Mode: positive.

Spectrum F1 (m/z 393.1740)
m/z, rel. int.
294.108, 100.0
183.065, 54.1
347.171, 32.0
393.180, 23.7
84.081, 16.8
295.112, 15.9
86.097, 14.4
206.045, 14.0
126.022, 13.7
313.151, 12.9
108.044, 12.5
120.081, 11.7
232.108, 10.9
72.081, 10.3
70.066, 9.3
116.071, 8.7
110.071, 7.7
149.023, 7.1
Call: Ion formula probably C18H25N4O6+. Estimated probability 0.78. Observed at 2.5 min.

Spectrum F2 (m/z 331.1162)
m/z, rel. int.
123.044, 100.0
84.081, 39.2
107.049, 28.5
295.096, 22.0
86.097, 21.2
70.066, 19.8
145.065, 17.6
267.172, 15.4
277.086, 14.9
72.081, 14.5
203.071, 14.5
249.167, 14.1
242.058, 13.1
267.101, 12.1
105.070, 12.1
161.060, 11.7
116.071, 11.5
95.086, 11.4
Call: Neutral losses: 2 H2O to 295.096, 3 H2O to 277.086, CH2O2 + H2O to 267.101. Low-mass fragments fit 123.044 C7H7O2+, 116.071 C5H10NO2+, 107.049 C7H7O+, 105.070 C8H9+, 86.097 C5H12N+, 84.081 C5H10N+, 72.081 C4H10N+, 70.066 C4H8N+. Commonly read as 86.097 (leucine or isoleucine immonium), 84.081 (lysine or pipecolate immonium), 70.066 (proline immonium), though other structures fit. No formula scored well. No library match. Observed at 2.4 min.

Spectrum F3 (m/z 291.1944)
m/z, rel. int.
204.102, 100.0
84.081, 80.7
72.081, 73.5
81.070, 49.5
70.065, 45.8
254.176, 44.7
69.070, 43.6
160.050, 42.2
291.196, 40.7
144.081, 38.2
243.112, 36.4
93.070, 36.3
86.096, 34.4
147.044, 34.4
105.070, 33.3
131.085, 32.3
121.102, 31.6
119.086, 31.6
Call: Low-mass fragments fit 105.070 C8H9+, 93.070 C7H9+, 86.096 C5H12N+, 84.081 C5H10N+, 81.070 C6H9+, 72.081 C4H10N+, 70.065 C4H8N+, 69.070 C5H9+. Commonly read as 86.096 (leucine or isoleucine immonium), 84.081 (lysine or pipecolate immonium), 70.065 (proline immonium), though other structures fit. No formula scored well. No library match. Observed at 2.4 min.

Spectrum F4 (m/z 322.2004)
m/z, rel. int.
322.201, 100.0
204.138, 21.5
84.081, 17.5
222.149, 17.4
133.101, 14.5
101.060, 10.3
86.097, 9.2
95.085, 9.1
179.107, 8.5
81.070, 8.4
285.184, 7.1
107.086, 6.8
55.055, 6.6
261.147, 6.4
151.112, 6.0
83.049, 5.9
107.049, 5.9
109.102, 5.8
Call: Ion formula probably C18H28NO4+. Estimated probability 0.69. Observed at 2.4 min.

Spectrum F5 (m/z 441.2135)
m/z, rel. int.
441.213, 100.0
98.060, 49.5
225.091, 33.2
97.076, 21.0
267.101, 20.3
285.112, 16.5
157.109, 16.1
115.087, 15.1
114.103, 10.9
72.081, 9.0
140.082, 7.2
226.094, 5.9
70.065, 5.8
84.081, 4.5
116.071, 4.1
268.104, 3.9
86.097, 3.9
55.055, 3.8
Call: C23H29N4O5+; most likely C23H28N4O5 as [M+H]+. No structure assigned. Estimated probability 0.77. Observed at 2.5 min.
Candidates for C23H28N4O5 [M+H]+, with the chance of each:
13% N=C(N)NCCCCNC(=O)C1c2cc(CCC(=O)O)ccc2OC1c1ccc(O)cc1 (in silico)
3% N=C(N)NCCCCNC(=O)C1C(c2ccc(O)cc2)C(C(=O)O)C1c1ccc(O)cc1 (in silico)
84% other

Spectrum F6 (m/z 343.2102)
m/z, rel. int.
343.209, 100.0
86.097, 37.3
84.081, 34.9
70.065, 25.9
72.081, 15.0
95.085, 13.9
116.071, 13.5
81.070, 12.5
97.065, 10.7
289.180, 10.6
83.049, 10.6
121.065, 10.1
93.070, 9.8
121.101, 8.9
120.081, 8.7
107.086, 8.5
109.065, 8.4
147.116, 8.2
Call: Low-mass fragments fit 116.071 C5H10NO2+, 97.065 C6H9O+, 95.085 C7H11+, 86.097 C5H12N+, 84.081 C5H10N+, 81.070 C6H9+, 72.081 C4H10N+, 70.065 C4H8N+. Commonly read as 86.097 (leucine or isoleucine immonium), 84.081 (lysine or pipecolate immonium), 70.065 (proline immonium), though other structures fit. No formula scored well. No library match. Observed at 2.5 min.

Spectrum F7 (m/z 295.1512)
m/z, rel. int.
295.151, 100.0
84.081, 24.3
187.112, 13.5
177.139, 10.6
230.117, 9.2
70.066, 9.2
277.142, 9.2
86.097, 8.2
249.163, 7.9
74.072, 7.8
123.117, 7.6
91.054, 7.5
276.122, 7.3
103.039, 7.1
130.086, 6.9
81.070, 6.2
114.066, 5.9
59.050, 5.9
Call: Low-mass fragments fit 130.086 C6H12NO2+, 123.117 C9H15+, 103.039 C4H7O3+, 91.054 C7H7+, 86.097 C5H12N+, 84.081 C5H10N+, 74.072 C2H8N3+, 70.066 C4H8N+. Commonly read as 91.054 (benzyl or tropylium), 86.097 (leucine or isoleucine immonium), 84.081 (lysine or pipecolate immonium), though other structures fit. No formula scored well. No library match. Observed at 2.4 min.

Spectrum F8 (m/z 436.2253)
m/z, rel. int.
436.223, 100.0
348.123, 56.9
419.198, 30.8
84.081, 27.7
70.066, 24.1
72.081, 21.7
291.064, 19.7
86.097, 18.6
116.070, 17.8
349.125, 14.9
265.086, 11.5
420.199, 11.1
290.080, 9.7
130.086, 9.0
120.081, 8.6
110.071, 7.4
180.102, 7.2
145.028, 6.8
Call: Neutral losses: NH3 to 419.198. C25H30N3O4+; most likely C25H29N3O4 as [M+H]+. No structure assigned. Estimated probability 0.88. Observed at 2.5 min.
Candidates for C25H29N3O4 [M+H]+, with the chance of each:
22% Cadabicine, O=C1C=Cc2ccc(O)c(c2)Oc2ccc(cc2)C=CC(=O)NCCCNCCCCN1
6% O=C1C=Cc2ccc(cc2)Oc2cc(ccc2O)C=CC(=O)NCCCNCCCCN1 (in silico)
72% other

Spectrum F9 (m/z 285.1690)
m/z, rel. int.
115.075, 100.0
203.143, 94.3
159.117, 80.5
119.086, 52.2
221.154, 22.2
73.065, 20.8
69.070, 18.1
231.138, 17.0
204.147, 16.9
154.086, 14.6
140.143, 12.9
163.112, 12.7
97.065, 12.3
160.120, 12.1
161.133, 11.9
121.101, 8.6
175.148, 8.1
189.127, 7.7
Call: Neutral losses: 3 H2O to 231.138, CH2O2 + H2O to 221.154. C15H25O5+; most likely C15H24O5 as [M+H]+. No structure assigned. Estimated probability 0.77. Observed at 2.5 min.

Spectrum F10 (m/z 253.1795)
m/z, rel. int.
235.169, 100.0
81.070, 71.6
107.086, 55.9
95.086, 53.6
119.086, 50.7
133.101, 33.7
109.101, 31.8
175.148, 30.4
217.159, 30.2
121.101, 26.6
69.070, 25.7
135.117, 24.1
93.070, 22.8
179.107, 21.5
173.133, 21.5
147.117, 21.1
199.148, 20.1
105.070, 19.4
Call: Neutral losses: H2O to 235.169, 2 H2O to 217.159, 3 H2O to 199.148. Low-mass fragments fit 135.117 C10H15+, 119.086 C9H11+, 109.101 C8H13+, 107.086 C8H11+, 95.086 C7H11+, 93.070 C7H9+, 81.070 C6H9+, 69.070 C5H9+. No formula scored well. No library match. Observed at 2.5 min.

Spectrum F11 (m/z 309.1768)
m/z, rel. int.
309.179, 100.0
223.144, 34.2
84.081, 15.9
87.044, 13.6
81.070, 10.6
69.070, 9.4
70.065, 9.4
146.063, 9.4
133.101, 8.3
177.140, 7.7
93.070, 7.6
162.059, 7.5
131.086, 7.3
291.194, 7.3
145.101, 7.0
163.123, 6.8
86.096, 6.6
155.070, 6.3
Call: Ion formula probably C14H26N2NaO4+. This spectrum alone may not be enough to confirm it. Estimated probability 0.54. Observed at 2.4 min.

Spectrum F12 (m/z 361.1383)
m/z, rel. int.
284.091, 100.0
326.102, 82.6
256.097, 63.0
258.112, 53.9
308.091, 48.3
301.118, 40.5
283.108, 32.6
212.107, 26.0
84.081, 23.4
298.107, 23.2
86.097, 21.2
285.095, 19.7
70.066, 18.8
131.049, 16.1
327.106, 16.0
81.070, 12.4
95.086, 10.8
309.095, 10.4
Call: Neutral losses: H2O + NH3 to 326.102, C2H4O2 to 301.118. Ion formula probably C18H21N2O6+. This spectrum alone may not be enough to confirm it. Estimated probability 0.62. Observed at 2.4 min.

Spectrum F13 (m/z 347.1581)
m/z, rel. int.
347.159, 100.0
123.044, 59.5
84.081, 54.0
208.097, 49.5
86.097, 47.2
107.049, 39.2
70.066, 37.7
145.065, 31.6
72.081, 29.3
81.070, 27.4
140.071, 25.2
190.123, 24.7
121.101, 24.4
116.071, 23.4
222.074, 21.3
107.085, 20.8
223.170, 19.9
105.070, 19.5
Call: Low-mass fragments fit 140.071 C7H10NO2+, 123.044 C7H7O2+, 107.049 C7H7O+, 86.097 C5H12N+, 84.081 C5H10N+, 81.070 C6H9+, 72.081 C4H10N+, 70.066 C4H8N+. Commonly read as 86.097 (leucine or isoleucine immonium), 84.081 (lysine or pipecolate immonium), 70.066 (proline immonium), though other structures fit. No formula scored well. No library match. Observed at 2.4 min.

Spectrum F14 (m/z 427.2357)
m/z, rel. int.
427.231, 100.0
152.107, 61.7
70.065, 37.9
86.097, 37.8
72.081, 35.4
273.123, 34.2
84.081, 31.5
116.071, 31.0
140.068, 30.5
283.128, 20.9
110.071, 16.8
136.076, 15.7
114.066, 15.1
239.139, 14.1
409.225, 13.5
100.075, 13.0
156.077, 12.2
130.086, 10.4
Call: Neutral losses: H2O to 409.225. Low-mass fragments fit 152.107 C9H14NO+, 116.071 C5H10NO2+, 114.066 C4H8N3O+, 110.071 C5H8N3+, 86.097 C5H12N+, 84.081 C5H10N+, 72.081 C4H10N+, 70.065 C4H8N+. Commonly read as 110.071 (histidine immonium), 86.097 (leucine or isoleucine immonium), 84.081 (lysine or pipecolate immonium), though other structures fit. No formula scored well. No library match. Observed at 2.4 min.

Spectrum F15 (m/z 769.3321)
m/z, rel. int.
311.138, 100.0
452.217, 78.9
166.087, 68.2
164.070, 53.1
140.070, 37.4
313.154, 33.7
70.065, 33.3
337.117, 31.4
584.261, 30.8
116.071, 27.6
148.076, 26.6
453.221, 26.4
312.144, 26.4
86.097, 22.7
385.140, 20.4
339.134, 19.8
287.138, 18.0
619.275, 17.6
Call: Low-mass fragments fit 116.071 C5H10NO2+, 86.097 C5H12N+, 70.065 C4H8N+. Commonly read as 86.097 (leucine or isoleucine immonium), 70.065 (proline immonium), though other structures fit. No formula scored well. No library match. Observed at 2.5 min.

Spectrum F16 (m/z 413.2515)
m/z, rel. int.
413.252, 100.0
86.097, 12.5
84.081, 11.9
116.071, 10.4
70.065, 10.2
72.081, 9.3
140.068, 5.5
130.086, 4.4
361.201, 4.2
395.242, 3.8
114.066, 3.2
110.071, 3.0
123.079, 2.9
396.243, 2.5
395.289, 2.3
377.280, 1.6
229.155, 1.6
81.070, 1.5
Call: Neutral losses: H2O to 395.242. Low-mass fragments fit 130.086 C6H12NO2+, 116.071 C5H10NO2+, 86.097 C5H12N+, 84.081 C5H10N+, 81.070 C6H9+, 72.081 C4H10N+, 70.065 C4H8N+. Commonly read as 86.097 (leucine or isoleucine immonium), 84.081 (lysine or pipecolate immonium), 70.065 (proline immonium), though other structures fit. No formula scored well. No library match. Observed at 2.5 min.

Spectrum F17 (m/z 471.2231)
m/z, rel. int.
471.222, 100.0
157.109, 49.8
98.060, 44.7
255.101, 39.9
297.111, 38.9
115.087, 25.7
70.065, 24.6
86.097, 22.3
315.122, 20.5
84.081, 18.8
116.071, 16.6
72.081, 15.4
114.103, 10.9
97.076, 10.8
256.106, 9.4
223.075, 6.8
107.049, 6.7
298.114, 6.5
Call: Low-mass fragments fit 116.071 C5H10NO2+, 115.087 C5H11N2O+, 98.060 C5H8NO+, 97.076 C5H9N2+, 86.097 C5H12N+, 84.081 C5H10N+, 72.081 C4H10N+, 70.065 C4H8N+. Commonly read as 86.097 (leucine or isoleucine immonium), 84.081 (lysine or pipecolate immonium), 70.065 (proline immonium), though other structures fit. Ranked ion formulas (unconfirmed): C24H31N4O6+, score 0.09. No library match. Observed at 2.5 min.

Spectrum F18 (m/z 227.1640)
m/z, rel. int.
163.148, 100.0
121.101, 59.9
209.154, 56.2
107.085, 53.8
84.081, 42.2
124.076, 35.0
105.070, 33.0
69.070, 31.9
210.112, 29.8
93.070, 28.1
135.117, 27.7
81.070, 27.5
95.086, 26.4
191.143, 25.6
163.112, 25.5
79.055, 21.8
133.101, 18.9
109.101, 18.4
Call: Neutral losses: H2O to 209.154, 2 H2O to 191.143, CH2O2 + H2O to 163.148. Low-mass fragments fit 163.148 C12H19+, 135.117 C10H15+, 107.085 C8H11+, 95.086 C7H11+, 93.070 C7H9+, 81.070 C6H9+, 79.055 C6H7+, 69.070 C5H9+. No formula scored well. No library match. Observed at 2.4 min.

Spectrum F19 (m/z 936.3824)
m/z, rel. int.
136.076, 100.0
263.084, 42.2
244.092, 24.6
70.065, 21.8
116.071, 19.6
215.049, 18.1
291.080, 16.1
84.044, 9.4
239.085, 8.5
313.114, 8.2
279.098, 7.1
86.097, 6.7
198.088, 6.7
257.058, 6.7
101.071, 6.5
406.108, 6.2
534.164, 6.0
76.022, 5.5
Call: Low-mass fragments fit 136.076 C8H10NO+, 116.071 C5H10NO2+, 101.071 C4H9N2O+, 86.097 C5H12N+, 84.044 C4H6NO+, 70.065 C4H8N+. Commonly read as 136.076 (tyrosine immonium), 70.065 (proline immonium), though other structures fit. No formula scored well. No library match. Observed at 2.5 min.

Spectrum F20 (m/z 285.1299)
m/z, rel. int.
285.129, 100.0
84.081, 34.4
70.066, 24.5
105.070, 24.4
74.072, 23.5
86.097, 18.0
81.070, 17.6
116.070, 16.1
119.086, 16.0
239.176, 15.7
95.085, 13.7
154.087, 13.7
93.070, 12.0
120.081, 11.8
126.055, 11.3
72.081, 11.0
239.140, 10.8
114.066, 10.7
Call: Low-mass fragments fit 119.086 C9H11+, 116.070 C5H10NO2+, 105.070 C8H9+, 95.085 C7H11+, 84.081 C5H10N+, 81.070 C6H9+, 74.072 C2H8N3+, 70.066 C4H8N+. Commonly read as 84.081 (lysine or pipecolate immonium), 70.066 (proline immonium), though other structures fit. Ranked ion formulas (unconfirmed): C10H17N6O4+, score 0.10. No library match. Observed at 2.4 min.

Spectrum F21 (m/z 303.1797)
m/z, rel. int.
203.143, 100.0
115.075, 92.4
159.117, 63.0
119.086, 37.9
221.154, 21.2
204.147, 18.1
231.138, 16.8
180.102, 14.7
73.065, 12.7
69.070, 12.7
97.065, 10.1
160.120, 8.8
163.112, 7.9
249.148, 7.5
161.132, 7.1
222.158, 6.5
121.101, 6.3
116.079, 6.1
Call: C15H27O6+; most likely C15H26O6 as [M+H]+. No structure assigned. Estimated probability 0.75. Observed at 2.4 min.

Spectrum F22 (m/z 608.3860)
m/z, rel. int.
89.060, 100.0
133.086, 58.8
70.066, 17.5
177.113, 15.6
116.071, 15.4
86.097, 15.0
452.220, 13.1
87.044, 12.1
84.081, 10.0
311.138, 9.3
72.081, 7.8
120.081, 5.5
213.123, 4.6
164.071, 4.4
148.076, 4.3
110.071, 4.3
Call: [M+NH4]+ of C26H54O14, probably HO-PEG13-OH, OCCOCCOCCOCCOCCOCCOCCOCCOCCOCCOCCOCCOCCO. Likely class: Organooxygen compounds. Estimated probability 0.82. Observed at 2.5 min.
Candidates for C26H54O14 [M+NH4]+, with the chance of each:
82% HO-PEG13-OH, OCCOCCOCCOCCOCCOCCOCCOCCOCCOCCOCCOCCOCCO
18% other

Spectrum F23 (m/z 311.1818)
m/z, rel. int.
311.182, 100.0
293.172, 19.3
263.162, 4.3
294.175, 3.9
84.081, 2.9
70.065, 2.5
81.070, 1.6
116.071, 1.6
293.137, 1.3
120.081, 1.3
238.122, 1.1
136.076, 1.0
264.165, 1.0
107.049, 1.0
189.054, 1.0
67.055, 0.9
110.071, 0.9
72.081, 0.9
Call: Neutral losses: H2O to 293.172. Low-mass fragments fit 116.071 C5H10NO2+, 84.081 C5H10N+, 81.070 C6H9+, 70.065 C4H8N+. Ranked ion formulas (unconfirmed): C12H27N2O7+, score 0.18. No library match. Observed at 2.5 min.

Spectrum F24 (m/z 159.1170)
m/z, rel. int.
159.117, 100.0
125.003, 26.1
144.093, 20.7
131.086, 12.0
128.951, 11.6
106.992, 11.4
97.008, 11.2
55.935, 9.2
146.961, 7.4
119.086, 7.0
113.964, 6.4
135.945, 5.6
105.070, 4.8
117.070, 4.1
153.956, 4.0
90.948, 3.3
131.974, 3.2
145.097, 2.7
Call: Neutral losses: C2H4 to 131.086, C3H6 to 117.070. Ion formula probably C12H15+. Observed at 2.5 min.

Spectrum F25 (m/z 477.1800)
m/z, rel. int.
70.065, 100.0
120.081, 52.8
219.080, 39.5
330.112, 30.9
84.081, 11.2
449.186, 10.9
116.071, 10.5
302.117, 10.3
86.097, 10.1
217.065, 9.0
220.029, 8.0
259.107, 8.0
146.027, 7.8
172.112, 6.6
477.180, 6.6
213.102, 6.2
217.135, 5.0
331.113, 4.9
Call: Neutral losses: CO to 449.186. Low-mass fragments fit 172.112 C12H14N+, 120.081 C8H10N+, 116.071 C5H10NO2+, 86.097 C5H12N+, 84.081 C5H10N+, 70.065 C4H8N+. Commonly read as 120.081 (phenylalanine immonium), 70.065 (proline immonium), though other structures fit. Ranked ion formulas (unconfirmed): C22H29N4O6S+, score 0.10. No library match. Observed at 2.4 min.

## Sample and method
Organism or sample type: Mus musculus
MS platform: Q Exactive
Study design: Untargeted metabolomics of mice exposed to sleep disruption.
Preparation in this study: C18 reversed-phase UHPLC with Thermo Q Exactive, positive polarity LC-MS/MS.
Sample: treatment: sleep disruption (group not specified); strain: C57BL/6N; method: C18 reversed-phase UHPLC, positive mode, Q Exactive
Dataset: ONR MouseStudy
